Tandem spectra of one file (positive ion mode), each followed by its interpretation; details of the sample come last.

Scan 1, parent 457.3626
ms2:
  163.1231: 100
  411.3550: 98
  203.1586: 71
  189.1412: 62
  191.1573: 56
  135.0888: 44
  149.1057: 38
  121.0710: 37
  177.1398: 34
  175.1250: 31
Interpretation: Small ions: 163.1231 C10H15N2+. Eluted at 354 s.

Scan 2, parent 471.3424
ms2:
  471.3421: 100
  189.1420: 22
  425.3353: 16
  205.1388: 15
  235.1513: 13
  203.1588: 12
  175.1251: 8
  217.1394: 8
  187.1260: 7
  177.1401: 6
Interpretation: Mass differences fit CH2O2 to 425.3353. Eluted at 309 s.

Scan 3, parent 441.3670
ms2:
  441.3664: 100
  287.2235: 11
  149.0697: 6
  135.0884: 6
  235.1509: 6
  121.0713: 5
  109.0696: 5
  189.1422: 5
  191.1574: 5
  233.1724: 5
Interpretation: No confident match or formula. Eluted at 394 s.

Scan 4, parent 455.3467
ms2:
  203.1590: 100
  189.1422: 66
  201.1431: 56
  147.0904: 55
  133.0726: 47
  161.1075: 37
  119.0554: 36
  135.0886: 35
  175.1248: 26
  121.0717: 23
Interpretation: Small ions: 161.1075 C10H13N2+. Eluted at 348 s.

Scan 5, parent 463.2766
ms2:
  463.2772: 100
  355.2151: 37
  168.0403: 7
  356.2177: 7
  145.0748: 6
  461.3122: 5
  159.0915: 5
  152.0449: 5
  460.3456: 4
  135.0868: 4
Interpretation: Small ions: 168.0403 C6H6N3O3+, 159.0915 C10H11N2+. Eluted at 378 s.

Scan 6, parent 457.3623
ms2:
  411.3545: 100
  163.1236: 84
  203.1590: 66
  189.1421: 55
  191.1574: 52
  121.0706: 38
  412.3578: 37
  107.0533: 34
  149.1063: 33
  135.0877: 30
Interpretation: Not annotated. Eluted at 357 s.

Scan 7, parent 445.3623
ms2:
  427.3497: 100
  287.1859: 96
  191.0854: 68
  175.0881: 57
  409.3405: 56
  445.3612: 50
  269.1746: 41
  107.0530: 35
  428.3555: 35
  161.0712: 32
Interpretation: Mass differences fit 2 H2O to 409.3405. Eluted at 329 s.

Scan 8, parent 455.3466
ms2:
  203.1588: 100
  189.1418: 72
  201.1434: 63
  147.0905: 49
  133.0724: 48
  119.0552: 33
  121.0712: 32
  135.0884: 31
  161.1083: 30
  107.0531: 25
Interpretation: No annotation. Eluted at 347 s.

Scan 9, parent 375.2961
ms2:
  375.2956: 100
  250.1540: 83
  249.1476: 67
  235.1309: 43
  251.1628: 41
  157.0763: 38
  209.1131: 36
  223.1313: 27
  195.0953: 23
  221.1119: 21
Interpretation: Small ions: 157.0763 C10H9N2+. Eluted at 385 s.

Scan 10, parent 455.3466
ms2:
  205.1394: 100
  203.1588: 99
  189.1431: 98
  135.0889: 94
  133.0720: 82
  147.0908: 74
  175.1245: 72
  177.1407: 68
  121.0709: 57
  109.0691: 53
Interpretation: Unknown. Eluted at 315 s.

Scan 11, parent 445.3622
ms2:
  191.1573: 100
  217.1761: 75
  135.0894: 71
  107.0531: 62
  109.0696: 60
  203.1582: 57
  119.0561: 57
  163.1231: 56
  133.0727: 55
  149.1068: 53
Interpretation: Small ions: 163.1231 C10H15N2+. Eluted at 375 s.

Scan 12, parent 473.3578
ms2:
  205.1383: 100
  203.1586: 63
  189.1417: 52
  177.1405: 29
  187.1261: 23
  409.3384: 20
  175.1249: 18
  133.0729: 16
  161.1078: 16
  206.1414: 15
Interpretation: Small ions: 161.1078 C10H13N2+. Eluted at 313 s.

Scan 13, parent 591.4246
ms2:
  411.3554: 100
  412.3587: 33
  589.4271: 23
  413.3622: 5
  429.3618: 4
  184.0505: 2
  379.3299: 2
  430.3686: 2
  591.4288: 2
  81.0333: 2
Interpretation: Best ion formula, uncertain: C35H59O7+. A better scan would help confirm this. Some main peaks are unassigned, so the spectrum may be mixed. Eluted at 360 s.

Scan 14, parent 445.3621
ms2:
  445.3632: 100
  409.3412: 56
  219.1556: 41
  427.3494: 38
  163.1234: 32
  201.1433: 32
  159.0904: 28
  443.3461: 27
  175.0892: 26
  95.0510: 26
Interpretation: Mass differences fit 2 H2O to 409.3412. Small ions: 163.1234 C10H15N2+. Eluted at 334 s.

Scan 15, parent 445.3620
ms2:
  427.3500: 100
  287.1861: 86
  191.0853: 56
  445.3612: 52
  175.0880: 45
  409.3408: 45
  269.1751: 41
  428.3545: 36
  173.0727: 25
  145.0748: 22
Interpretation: Mass differences fit H2O to 427.3500, 2 H2O to 409.3408. Eluted at 328 s.

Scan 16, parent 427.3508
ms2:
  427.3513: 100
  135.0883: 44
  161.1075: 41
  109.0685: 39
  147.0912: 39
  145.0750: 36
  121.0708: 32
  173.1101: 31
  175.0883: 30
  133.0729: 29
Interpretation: Small ions: 161.1075 C10H13N2+. Eluted at 393 s.

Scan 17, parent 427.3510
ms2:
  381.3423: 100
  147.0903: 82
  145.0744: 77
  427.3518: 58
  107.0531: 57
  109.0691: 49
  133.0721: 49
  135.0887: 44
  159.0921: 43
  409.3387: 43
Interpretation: Mass differences fit H2O to 409.3387. Small ions: 159.0921 C10H11N2+. Eluted at 394 s.

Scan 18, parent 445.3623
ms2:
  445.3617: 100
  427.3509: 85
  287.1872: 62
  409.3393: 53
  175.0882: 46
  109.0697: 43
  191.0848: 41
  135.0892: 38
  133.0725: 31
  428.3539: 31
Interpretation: Mass differences fit H2O to 427.3509, 2 H2O to 409.3393. Eluted at 332 s.

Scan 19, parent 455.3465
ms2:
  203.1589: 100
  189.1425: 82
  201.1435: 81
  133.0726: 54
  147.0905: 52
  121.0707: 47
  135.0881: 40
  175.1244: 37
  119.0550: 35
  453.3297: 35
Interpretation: No annotation. Eluted at 308 s.

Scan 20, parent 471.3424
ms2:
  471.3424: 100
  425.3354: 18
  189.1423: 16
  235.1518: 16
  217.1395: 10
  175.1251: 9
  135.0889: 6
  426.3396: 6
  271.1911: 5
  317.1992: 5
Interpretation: Mass differences fit CH2O2 to 425.3354. Eluted at 308 s.

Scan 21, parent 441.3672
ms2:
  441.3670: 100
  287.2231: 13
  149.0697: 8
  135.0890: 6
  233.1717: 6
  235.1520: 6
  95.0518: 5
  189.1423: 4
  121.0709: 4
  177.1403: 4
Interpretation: Unassigned. Eluted at 396 s.

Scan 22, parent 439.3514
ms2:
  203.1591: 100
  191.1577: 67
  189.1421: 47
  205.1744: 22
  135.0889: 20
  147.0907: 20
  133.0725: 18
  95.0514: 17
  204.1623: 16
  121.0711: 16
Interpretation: Not annotated. Eluted at 355 s.

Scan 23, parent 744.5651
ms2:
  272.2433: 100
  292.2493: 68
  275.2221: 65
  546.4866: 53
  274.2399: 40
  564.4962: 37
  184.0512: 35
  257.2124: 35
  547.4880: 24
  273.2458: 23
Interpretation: Best ion formula, uncertain: C41H78NO10+. Eluted at 381 s.

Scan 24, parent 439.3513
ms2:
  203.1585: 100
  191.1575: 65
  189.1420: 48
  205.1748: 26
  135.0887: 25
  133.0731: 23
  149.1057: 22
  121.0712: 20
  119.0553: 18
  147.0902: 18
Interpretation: Unassigned. Eluted at 358 s.

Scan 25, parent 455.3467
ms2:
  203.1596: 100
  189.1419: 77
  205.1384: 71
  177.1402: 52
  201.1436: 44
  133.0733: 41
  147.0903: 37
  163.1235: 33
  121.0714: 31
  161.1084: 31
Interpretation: Small ions: 163.1235 C10H15N2+. Eluted at 310 s.

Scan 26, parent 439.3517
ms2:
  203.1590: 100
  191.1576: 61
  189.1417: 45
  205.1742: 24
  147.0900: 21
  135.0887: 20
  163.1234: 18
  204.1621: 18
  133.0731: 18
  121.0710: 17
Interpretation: Small ions: 163.1234 C10H15N2+. Eluted at 353 s.

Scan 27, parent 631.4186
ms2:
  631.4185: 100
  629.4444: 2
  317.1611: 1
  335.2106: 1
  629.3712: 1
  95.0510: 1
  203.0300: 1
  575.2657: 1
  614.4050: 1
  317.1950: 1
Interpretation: Best ion formula, uncertain: C35H60NaO8+. A better scan would help confirm this. Eluted at 371 s.

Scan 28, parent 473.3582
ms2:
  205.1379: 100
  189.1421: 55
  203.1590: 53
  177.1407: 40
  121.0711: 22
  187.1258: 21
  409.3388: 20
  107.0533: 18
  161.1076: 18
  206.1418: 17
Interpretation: Small ions: 161.1076 C10H13N2+. Eluted at 314 s.

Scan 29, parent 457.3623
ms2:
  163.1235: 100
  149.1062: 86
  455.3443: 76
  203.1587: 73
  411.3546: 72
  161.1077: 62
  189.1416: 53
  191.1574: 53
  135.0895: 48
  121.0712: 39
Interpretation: Small ions: 161.1077 C10H13N2+. Eluted at 359 s.

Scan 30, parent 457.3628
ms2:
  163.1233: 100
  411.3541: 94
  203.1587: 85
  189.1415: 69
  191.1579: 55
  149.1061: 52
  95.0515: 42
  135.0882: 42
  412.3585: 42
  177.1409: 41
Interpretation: Small ions: 163.1233 C10H15N2+. Eluted at 355 s.

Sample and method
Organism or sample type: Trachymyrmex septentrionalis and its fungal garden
Instrument: impact HD
Material: fungus garden
Latitude and longitude as deposited: 34.92 N, 79.35 W
Extract: dichloromethane:methanol 2:1
Data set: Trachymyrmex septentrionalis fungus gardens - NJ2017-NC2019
